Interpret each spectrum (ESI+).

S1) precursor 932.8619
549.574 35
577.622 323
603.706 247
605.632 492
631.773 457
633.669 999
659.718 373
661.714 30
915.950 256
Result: Ion formula probably C59H114NO6+. RT 29.5 min.

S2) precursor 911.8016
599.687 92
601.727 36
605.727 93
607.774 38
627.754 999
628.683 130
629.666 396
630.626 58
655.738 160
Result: Composition C57H108NaO6+; not identified further. This scan alone may not settle the call. RT 29.6 min.

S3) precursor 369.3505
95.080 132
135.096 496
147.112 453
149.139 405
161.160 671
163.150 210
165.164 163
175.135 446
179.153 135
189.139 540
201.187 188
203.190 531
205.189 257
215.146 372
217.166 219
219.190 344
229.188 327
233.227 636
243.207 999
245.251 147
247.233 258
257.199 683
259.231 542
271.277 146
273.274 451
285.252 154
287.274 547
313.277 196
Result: Ion formula probably C27H45+. This scan alone may not settle the call. Some main peaks are unassigned, so the spectrum may be mixed. RT 30.5 min.

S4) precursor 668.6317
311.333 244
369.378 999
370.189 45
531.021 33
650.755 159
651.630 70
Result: Composition C45H82NO2+; not identified further. This scan alone may not settle the call. Some main peaks are unassigned, so the spectrum may be mixed. RT 29.4 min.

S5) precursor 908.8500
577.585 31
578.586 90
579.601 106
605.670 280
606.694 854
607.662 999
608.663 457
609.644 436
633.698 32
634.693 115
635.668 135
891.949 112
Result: Ion formula probably C57H112NO6+. What was isolated is the M+2 isotope of that ion. RT 29.6 min.

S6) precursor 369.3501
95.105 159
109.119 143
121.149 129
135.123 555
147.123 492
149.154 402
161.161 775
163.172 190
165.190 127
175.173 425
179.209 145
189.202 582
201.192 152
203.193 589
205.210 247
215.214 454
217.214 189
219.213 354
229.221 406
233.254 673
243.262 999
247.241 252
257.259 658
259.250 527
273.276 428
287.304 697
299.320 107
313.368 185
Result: Ion formula probably C27H45+. This scan alone may not settle the call. Some main peaks are unassigned, so the spectrum may be mixed. RT 29.5 min.

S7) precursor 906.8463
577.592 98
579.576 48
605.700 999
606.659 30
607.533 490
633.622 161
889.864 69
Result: Ion formula probably C57H112NO6+. This scan alone may not settle the call. RT 29.6 min.

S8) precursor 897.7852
95.085 16 <C7H11+>
97.101 9 <C7H13+>
109.101 12 <C8H13+>
123.117 7 <C9H15+>
264.268 12
265.253 11 <C18H33O+>
577.520 17 <C37H69O4+>
579.533 11 <C37H71O4+>
591.535 90 <C38H71O4+>
592.539 31
593.550 88 <C38H73O4+>
594.554 26
599.501 18 <C37H68NaO4+>
601.517 11
605.550 76 <C39H73O4+>
606.554 24
607.562 8 <C37H76NaO4+>
613.516 100 <C38H70NaO4+>
614.520 31
615.532 80
616.535 24
619.566 30 <C40H75O4+>
620.569 9
627.532 78 <C39H72NaO4+>
628.536 26
641.548 30 <C40H74NaO4+>
642.551 11
897.787 999 <precursor>
Result: Ion C56H106NaO6+, likely [M+Na]+ of C56H106O6; structure open. (p = 0.82). RT 29.2 min.

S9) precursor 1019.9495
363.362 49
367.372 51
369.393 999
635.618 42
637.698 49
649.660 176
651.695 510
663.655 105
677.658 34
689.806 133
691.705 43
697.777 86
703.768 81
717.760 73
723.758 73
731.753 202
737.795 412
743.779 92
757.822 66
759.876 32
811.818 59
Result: Ion formula probably C72H123O2+. This scan alone may not settle the call. RT 29.4 min.

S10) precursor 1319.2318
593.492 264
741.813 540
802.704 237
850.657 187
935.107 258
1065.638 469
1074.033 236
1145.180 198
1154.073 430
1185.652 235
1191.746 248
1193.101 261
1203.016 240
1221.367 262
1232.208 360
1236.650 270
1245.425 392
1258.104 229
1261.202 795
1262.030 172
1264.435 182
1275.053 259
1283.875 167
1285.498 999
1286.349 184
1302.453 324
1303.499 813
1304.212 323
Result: Composition C90H160NO4+; not identified further. This ion alone may not settle the call. Some main peaks are unassigned, so the spectrum may be mixed. RT 29.4 min.

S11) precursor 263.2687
104.992 90
132.138 999 <C7H18NO+>
Result: Ion formula probably C14H35N2O2+. (p = 0.74). RT 30.2 min.

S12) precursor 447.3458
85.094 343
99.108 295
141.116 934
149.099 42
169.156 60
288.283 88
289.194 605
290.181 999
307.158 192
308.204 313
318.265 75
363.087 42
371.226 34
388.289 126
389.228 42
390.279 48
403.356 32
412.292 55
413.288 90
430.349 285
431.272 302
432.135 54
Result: Ion formula probably C28H47O4+. This scan alone may not settle the call. Some main peaks are unassigned, so the spectrum may be mixed. RT 30.1 min.

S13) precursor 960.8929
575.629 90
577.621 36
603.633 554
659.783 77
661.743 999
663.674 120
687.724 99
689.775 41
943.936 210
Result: Ion formula probably C61H118NO6+. (p = 0.78). RT 30.5 min.

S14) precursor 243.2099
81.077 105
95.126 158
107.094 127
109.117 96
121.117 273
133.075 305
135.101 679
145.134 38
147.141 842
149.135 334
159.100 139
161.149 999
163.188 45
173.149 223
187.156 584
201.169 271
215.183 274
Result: Composition C18H27+; not identified further. This scan alone may not settle the call. Some main peaks are unassigned, so the spectrum may be mixed. RT 29.4 min.

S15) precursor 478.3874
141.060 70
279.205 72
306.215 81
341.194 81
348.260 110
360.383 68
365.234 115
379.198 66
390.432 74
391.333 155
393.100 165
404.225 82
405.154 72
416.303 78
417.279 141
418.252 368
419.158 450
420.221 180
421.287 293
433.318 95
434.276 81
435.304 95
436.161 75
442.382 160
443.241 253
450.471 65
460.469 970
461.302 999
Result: Ion formula probably C29H52NO4+. RT 30.8 min.

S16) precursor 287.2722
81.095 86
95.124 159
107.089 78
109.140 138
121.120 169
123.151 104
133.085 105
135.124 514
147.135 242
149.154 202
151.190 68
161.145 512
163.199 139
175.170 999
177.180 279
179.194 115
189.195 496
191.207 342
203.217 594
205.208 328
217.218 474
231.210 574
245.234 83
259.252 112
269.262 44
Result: Composition C21H35+; not identified further. This scan alone may not settle the call. Some main peaks are unassigned, so the spectrum may be mixed. RT 29.4 min.

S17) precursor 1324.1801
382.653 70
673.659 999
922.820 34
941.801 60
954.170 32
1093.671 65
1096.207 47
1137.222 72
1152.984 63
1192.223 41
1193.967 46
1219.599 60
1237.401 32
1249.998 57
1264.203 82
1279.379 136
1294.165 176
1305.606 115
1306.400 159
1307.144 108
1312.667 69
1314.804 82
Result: Ion formula probably C90H156NaO4+. This ion alone may not settle the call. Some main peaks are unassigned, so the spectrum may be mixed. RT 29.4 min.

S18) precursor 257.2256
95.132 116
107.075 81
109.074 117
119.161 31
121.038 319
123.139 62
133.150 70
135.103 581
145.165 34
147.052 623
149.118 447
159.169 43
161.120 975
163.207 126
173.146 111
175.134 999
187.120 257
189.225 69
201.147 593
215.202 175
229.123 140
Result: Composition C19H29+; not identified further. This scan alone may not settle the call. Some main peaks are unassigned, so the spectrum may be mixed. RT 29.4 min.

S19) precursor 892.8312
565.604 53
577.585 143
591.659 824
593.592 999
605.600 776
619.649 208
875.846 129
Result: Ion formula probably C56H110NO6+. This scan alone may not settle the call. RT 29.0 min.

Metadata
Acquired on: LTQ Velos ETD
Run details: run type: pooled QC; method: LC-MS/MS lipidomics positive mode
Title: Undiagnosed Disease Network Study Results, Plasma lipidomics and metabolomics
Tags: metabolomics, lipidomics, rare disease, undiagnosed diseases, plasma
